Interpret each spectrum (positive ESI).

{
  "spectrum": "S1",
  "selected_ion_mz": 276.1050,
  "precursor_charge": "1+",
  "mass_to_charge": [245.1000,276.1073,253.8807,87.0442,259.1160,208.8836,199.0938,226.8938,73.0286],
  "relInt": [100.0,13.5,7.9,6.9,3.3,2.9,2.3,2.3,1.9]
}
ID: By mass alone: 87.0442 C4H7O2+. Ranked ion formulas (unconfirmed): C15H18NO2S+ 0.53; C9H19NNaO7+ 0.40. The first would be C15H17NO2S as [M+H]+. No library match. Retention time: 2.0 min.

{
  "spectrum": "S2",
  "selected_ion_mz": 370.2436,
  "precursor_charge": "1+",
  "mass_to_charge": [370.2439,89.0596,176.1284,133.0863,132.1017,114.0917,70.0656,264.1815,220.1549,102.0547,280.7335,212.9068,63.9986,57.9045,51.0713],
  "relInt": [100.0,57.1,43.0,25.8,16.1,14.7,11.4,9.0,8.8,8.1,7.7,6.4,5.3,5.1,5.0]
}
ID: Tentative composition C16H36NO8+. Confidence 0.51. Retention time: 0.8 min.
Fragment ions: 370.2439 C16H36NO8+ precursor | 264.1815 C12H26NO5+ loss of C4H10O3 | 220.1549 C10H22NO4+ loss of C6H14O4 | 176.1284 C8H18NO3+ loss of C8H18O5 | 132.1017 C6H14NO2+ | 114.0917 C6H12NO+ | 102.0547 C4H8NO2+ | 89.0596 C4H9O2+ | 70.0656 C4H8N+

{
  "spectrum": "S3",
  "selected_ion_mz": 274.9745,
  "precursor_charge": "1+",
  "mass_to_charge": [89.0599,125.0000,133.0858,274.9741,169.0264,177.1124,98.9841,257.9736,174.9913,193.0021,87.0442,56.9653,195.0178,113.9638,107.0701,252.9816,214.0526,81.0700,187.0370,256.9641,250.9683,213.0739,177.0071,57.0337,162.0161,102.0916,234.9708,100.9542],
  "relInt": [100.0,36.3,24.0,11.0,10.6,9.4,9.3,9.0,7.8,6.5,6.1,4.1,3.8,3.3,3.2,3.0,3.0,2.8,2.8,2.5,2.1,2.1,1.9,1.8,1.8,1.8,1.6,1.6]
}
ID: No confident formula. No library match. Retention time: 0.4 min.

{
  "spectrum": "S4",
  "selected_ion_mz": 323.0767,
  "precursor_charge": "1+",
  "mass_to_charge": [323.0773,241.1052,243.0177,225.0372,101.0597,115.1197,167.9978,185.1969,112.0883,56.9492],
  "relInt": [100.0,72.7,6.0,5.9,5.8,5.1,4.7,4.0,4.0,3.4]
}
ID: By mass alone: 101.0597 C5H9O2+. Ranked ion formulas (unconfirmed): C16H19O3S2+ 0.42. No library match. Retention time: 0.4 min.

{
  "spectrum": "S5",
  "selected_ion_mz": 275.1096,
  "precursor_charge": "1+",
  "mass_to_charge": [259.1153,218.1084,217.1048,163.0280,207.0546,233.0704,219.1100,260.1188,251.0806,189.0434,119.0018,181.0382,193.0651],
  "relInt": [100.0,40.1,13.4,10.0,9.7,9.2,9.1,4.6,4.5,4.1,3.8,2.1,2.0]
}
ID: Reads as metal adduct ion. Confidence 0.50. Retention time: 0.9 min.

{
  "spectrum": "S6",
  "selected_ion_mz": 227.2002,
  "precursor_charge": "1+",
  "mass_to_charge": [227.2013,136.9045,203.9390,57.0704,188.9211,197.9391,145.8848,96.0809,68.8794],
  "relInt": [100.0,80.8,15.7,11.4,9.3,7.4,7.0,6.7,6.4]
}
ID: By mass alone: 57.0704 C4H9+. No confident formula. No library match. Retention time: 0.7 min.

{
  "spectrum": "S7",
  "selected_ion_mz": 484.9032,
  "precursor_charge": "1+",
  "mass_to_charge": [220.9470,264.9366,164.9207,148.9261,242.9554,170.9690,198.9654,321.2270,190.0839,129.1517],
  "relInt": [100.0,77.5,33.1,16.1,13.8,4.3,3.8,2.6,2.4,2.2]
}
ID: Reads as inorganic or metal-containing ion. Confidence 0.65. Retention time: 0.3 min.

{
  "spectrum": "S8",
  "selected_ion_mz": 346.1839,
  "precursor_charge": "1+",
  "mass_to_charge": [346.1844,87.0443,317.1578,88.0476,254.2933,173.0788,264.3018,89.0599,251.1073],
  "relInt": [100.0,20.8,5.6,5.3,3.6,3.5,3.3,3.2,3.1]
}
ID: By mass alone: 89.0599 C4H9O2+, 87.0443 C4H7O2+. Ranked ion formulas (unconfirmed): C20H28NO2S+ 0.10. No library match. Retention time: 1.9 min.

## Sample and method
MS platform: Q Exactive
Method: C18 RP-UHPLC Q Exactive positive
Run type: blank
Dataset: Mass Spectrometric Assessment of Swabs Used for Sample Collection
Tags: Swab, metabolomics, GNPS, feces
Repository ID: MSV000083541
